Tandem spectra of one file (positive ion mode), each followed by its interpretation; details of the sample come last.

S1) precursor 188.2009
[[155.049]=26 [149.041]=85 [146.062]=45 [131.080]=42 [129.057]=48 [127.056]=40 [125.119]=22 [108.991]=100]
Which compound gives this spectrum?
Ion formula probably C11H26NO+. Much of the strong signal is not assigned to this ion. Elutes at 844 s.

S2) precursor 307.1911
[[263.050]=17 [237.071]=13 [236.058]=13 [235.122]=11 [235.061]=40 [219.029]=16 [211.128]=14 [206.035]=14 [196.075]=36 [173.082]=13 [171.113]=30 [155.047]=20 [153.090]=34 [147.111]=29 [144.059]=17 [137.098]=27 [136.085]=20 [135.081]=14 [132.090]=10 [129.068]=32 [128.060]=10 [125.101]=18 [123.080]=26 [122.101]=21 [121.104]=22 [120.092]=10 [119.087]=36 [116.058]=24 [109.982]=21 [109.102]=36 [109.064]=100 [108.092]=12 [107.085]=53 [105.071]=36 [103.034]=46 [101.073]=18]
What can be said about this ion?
Ion formula probably C18H27O4+. Much of the strong signal is not assigned to this ion. Elutes at 963 s.

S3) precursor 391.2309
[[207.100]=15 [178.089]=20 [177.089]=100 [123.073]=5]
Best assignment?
Likely Hexa(methoxymethyl)melamine, COCN(COC)c1nc(N(COC)COC)nc(N(COC)COC)n1 (C15H30N6O6, [M+H]+). Confidence 0.86. Elutes at 875 s.
Peak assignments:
- 177.089 C7H9N6+
Chance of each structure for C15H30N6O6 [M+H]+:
- Hexa(methoxymethyl)melamine, COCN(COC)c1nc(N(COC)COC)nc(N(COC)COC)n1 0.86
- something else 0.14

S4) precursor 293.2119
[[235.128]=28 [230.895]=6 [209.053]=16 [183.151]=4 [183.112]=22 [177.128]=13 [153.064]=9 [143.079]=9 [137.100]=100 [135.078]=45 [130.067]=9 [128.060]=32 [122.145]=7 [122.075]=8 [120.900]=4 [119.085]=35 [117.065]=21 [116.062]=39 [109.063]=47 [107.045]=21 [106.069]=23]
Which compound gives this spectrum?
Ion formula probably C18H29O3+. This scan alone may not settle the call. Much of the strong signal is not assigned to this ion. Elutes at 924 s.

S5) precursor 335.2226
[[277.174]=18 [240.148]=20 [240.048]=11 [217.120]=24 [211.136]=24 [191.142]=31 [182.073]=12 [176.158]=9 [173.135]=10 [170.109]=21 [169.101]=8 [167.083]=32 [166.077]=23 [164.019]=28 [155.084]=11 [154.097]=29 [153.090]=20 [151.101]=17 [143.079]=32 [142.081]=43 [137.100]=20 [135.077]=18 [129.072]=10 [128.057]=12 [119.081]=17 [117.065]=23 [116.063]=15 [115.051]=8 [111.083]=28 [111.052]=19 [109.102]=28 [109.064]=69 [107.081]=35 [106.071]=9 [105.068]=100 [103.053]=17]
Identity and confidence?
Ion formula probably C20H31O4+. Much of the strong signal is not assigned to this ion. Elutes at 915 s.

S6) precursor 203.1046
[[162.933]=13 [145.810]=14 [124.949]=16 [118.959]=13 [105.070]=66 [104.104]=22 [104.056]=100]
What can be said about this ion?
Ion formula C11H16NaO2+; adduct and structure open. Another ion of the same compound would help confirm this. Much of the strong signal is not assigned to this ion. Elutes at 982 s.

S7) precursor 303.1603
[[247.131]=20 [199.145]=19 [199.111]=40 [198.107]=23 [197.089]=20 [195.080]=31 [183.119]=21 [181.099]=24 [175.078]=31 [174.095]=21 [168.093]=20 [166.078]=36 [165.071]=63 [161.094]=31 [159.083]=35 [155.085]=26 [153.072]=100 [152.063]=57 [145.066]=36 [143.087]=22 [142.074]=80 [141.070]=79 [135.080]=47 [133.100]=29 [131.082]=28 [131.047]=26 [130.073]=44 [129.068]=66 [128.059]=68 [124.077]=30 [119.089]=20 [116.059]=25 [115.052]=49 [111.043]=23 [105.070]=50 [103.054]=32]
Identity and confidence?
Ion formula probably C18H23O4+. Much of the strong signal is not assigned to this ion. Elutes at 1052 s.

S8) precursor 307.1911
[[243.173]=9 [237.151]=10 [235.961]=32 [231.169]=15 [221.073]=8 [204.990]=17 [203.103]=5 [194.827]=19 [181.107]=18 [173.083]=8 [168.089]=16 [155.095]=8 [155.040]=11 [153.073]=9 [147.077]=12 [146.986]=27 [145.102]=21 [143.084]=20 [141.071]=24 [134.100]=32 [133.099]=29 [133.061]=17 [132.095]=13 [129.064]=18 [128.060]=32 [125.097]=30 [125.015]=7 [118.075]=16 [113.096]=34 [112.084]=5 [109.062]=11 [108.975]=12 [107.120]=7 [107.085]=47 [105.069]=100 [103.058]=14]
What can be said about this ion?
Ion formula probably C18H27O4+. Much of the strong signal is not assigned to this ion. Elutes at 887 s.

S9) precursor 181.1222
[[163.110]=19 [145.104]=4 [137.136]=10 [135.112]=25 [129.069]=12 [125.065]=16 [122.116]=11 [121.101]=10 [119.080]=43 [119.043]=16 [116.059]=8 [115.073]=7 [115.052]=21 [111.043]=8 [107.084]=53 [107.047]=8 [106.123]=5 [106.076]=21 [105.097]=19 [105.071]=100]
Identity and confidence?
C11H17O2+; most likely C11H16O2 as [M+H]+. No structure assigned. Much of the strong signal is not assigned to this ion. Elutes at 981 s.

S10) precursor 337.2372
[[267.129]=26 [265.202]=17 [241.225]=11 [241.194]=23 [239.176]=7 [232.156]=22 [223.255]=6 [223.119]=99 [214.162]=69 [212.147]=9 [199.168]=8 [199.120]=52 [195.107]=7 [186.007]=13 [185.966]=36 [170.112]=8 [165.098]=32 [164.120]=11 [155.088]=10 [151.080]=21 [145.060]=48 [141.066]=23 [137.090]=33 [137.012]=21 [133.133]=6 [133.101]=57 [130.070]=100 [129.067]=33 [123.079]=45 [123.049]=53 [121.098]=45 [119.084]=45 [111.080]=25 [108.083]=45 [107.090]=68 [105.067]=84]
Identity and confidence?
Ion formula probably C20H33O4+. Much of the strong signal is not assigned to this ion. Elutes at 845 s.

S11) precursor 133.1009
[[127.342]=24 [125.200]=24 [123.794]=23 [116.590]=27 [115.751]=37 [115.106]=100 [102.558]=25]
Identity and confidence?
Ion formula C10H13+; adduct and structure open. Possibly formed in the source. Much of the strong signal is not assigned to this ion. Elutes at 905 s.

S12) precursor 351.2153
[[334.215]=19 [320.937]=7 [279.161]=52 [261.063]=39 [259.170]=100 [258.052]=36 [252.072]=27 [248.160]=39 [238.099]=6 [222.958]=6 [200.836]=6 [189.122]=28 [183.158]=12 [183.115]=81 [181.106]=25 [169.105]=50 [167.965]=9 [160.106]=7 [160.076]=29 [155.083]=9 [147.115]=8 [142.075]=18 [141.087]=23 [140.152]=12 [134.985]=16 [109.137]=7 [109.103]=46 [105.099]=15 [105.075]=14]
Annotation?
Ion formula probably C20H31O5+. Much of the strong signal is not assigned to this ion. Elutes at 945 s.

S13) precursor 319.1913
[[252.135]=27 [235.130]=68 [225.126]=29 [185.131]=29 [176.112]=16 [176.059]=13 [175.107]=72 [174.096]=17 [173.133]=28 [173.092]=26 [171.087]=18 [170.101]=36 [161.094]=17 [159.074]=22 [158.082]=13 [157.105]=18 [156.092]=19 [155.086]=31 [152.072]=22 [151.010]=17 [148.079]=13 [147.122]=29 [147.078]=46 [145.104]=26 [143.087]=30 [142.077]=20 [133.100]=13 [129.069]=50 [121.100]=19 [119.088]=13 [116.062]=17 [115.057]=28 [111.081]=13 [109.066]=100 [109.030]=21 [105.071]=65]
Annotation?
Ion formula probably C19H27O4+. Much of the strong signal is not assigned to this ion. Elutes at 941 s.

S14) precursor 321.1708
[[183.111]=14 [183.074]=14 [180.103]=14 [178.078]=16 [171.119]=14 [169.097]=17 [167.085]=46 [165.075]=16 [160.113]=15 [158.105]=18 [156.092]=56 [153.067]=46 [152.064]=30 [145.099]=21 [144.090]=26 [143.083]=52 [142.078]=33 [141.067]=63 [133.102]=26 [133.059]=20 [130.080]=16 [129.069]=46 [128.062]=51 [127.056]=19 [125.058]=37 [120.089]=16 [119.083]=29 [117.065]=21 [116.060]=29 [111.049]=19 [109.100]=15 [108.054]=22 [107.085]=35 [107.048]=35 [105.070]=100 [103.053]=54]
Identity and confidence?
Ion formula probably C18H25O5+. Another ion of the same compound would help confirm this. Much of the strong signal is not assigned to this ion. Elutes at 1054 s.

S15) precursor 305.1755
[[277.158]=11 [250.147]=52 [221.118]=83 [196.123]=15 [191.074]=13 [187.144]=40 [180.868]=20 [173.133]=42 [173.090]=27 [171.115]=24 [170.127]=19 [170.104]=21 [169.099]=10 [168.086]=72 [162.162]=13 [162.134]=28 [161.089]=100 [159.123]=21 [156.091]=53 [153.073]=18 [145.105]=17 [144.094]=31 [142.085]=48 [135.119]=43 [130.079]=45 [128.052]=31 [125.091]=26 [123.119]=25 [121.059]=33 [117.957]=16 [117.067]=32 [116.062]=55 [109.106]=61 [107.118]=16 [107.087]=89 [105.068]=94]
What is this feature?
Ion formula probably C18H25O4+. This scan alone may not settle the call. Much of the strong signal is not assigned to this ion. Elutes at 881 s.

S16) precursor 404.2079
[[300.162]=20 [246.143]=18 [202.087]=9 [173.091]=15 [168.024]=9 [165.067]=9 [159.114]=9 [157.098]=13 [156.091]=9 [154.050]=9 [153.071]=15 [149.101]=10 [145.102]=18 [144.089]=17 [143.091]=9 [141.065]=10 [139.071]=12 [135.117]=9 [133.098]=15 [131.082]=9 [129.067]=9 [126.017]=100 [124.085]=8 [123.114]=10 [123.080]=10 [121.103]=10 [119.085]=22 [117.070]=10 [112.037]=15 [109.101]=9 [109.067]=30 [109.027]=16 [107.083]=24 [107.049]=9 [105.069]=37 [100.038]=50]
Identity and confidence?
Ion formula probably C22H30NO6+. Another ion of the same compound would help confirm this. Confidence 0.60. Elutes at 1055 s.
Peak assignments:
- 100.038 C4H6NO2+
- 105.069 C8H9+
- 107.049 C7H7O+
- 109.027 C6H5O2+
- 109.101 C8H13+
- 117.070 C9H9+
- 119.085 C9H11+
- 123.080 C8H11O+
- 135.117 C10H15+
- 145.102 C11H13+
- 153.071 C12H9+
- 154.050 C7H8NO3+
- 202.087 C12H12NO2+
- 300.162 C18H22NO3+ loss of C4H8O3

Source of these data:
Source: Salinispora
MS platform: 6520 Quadrupole Time-of-Flight LC/MS
Title: Molecular networking and pattern-based genome mining improves discovery of biosynthetic gene clusters and their products from Salinispora
Keywords: Salinispora, Marine Bacteria
